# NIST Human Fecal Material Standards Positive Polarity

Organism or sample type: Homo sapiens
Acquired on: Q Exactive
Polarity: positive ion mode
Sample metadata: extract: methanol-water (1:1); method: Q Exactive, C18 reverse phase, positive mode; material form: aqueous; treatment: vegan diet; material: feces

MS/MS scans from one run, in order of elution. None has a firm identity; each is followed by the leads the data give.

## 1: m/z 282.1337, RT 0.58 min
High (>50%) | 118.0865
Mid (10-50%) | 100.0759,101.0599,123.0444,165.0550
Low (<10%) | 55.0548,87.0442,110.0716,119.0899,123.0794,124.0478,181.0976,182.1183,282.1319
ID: Best ion formula, uncertain: C14H20NO5+. (p = 0.68).
Structure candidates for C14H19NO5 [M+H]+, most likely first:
- CC(C)C(NC(=O)CCc1ccc(O)c(O)c1)C(=O)O (in silico) (0.11)
- none of these (0.89)
Assigned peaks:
- m/z 55.0548 C4H7+
- m/z 100.0759 C5H10NO+ (C9H10O4 lost)
- m/z 101.0599 C5H9O2+ (C9H11NO3 lost)
- m/z 118.0865 C5H12NO2+ (C9H8O3 lost)
- m/z 123.0444 C7H7O2+ (C7H13NO3 lost)
- m/z 165.0550 C9H9O3+ (C5H11NO2 lost)
- m/z 182.1183 C10H16NO2+ (C4H4O3 lost)
- m/z 282.1319 C14H20NO5+ precursor

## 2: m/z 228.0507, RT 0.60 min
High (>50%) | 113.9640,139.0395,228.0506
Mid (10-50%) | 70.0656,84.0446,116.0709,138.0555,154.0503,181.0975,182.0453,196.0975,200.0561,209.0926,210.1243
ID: Ion C9H10NO6+, likely [M+H]+ of C9H9NO6; structure open. (p = 0.73).
Assigned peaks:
- m/z 84.0446 C4H6NO+ (C5H4O5 lost)
- m/z 138.0555 C7H8NO2+ (C2H2O4 lost)
- m/z 139.0395 C7H7O3+ (C2H3NO3 lost)
- m/z 154.0503 C7H8NO3+ (C2H2O3 lost)
- m/z 182.0453 C8H8NO4+ (CH2O2 lost)
- m/z 200.0561 C8H10NO5+ (CO lost)
- m/z 228.0506 C9H10NO6+ precursor

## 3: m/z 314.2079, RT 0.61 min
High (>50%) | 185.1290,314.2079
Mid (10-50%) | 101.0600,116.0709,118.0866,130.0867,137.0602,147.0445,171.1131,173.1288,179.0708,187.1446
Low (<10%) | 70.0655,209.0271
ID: Ion C15H28N3O4+, likely [M+H]+ of C15H27N3O4; structure open. This scan alone may not settle the call. (p = 0.75).
Assigned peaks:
- m/z 70.0655 C4H8N+
- m/z 101.0600 C5H9O2+
- m/z 116.0709 C5H10NO2+ (C10H18N2O2 lost)
- m/z 118.0866 C5H12NO2+ (C10H16N2O2 lost)
- m/z 130.0867 C6H12NO2+ (C9H16N2O2 lost)
- m/z 137.0602 C8H9O2+ (C7H19N3O2 lost)
- m/z 147.0445 C9H7O2+ (C6H21N3O2 lost)
- m/z 171.1131 C8H15N2O2+ (C7H13NO2 lost)
- m/z 173.1288 C8H17N2O2+ (C7H11NO2 lost)
- m/z 185.1290 C9H17N2O2+ (C6H11NO2 lost)
- m/z 187.1446 C9H19N2O2+ (C6H9NO2 lost)
- m/z 314.2079 C15H28N3O4+ precursor

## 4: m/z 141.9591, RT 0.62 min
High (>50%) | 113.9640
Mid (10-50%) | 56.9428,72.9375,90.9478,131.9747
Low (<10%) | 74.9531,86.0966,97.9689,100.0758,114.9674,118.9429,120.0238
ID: Reads as inorganic or metal-containing ion. (p = 0.80)

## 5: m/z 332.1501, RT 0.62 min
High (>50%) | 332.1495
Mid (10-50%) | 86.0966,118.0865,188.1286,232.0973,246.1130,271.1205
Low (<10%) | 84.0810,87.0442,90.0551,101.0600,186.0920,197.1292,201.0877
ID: Precursor loses C6H10O4 to 186.0920. Ranked ion formulas (unconfirmed): C18H22NO5+ 0.58. If C18H22NO5+: fragments: 246.1130 C14H16NO3+, 232.0973 C13H14NO3+, 186.0920 C12H12NO+, 118.0865 C5H12NO2+, 101.0600 C5H9O2+, 90.0551 C3H8NO2+, 87.0442 C4H7O2+, 86.0966 C5H12N+, 84.0810 C5H10N+.

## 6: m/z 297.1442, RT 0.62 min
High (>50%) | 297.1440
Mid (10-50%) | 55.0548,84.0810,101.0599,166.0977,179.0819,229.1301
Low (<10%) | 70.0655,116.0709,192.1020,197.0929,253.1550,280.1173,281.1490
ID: Best ion formula, uncertain: C14H21N2O5+. Another ion of the same compound would help confirm this. (p = 0.58).
Assigned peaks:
- m/z 55.0548 C4H7+
- m/z 70.0655 C4H8N+
- m/z 84.0810 C5H10N+
- m/z 101.0599 C5H9O2+ (C9H12N2O3 lost)
- m/z 116.0709 C5H10NO2+ (C9H11NO3 lost)
- m/z 179.0819 C9H11N2O2+ (C5H10O3 lost)
- m/z 192.1020 C11H14NO2+ (C3H7NO3 lost)
- m/z 197.0929 C9H13N2O3+ (C5H8O2 lost)
- m/z 253.1550 C13H21N2O3+ (CO2 lost)
- m/z 297.1440 C14H21N2O5+ precursor

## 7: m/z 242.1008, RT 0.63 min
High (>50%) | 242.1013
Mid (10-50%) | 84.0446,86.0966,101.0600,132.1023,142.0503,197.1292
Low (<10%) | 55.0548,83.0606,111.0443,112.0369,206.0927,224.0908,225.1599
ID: Ion C9H17NNaO5+, likely [M+Na]+ of C9H17NO5; structure open. (p = 0.74).
Structure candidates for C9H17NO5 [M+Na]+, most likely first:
- pantothenic acid, CC(C)(CO)C(O)C(=O)NCCC(=O)O (0.28)
- none of these (0.72)
Assigned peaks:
- m/z 55.0548 C4H7+ (C5H10NNaO5 lost)
- m/z 84.0446 C4H6NO+ (C5H11NaO4 lost)
- m/z 86.0966 C5H12N+ (C4H5NaO5 lost)
- m/z 101.0600 C5H9O2+ (C4H8NNaO3 lost)
- m/z 111.0443 C6H7O2+ (C3H10NNaO3 lost)
- m/z 112.0369 C3H7NNaO2+ (C6H10O3 lost)
- m/z 132.1023 C6H14NO2+ (C3H3NaO3 lost)
- m/z 142.0503 C6H8NO3+ (C3H9NaO2 lost)
- m/z 224.0908 C9H15NNaO4+ (H2O lost)
- m/z 242.1013 C9H17NNaO5+ precursor

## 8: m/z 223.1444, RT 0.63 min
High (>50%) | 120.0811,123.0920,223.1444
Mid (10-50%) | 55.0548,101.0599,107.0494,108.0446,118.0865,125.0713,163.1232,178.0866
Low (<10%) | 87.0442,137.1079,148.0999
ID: Best ion formula, uncertain: C12H19N2O2+. (p = 0.87).
Assigned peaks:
- m/z 55.0548 C4H7+ (C8H12N2O2 lost)
- m/z 87.0442 C4H7O2+ (C8H12N2 lost)
- m/z 101.0599 C5H9O2+ (C7H10N2 lost)
- m/z 107.0494 C7H7O+ (C5H12N2O lost)
- m/z 108.0446 C6H6NO+ (C6H13NO lost)
- m/z 118.0865 C5H12NO2+ (C7H7N lost)
- m/z 120.0811 C8H10N+ (C4H9NO2 lost)
- m/z 123.0920 C7H11N2+ (C5H8O2 lost)
- m/z 125.0713 C6H9N2O+ (C6H10O lost)
- m/z 137.1079 C8H13N2+ (C4H6O2 lost)
- m/z 148.0999 C9H12N2+•
- m/z 163.1232 C10H15N2+ (C2H4O2 lost)
- m/z 178.0866 C10H12NO2+ (C2H7N lost)
- m/z 223.1444 C12H19N2O2+ precursor
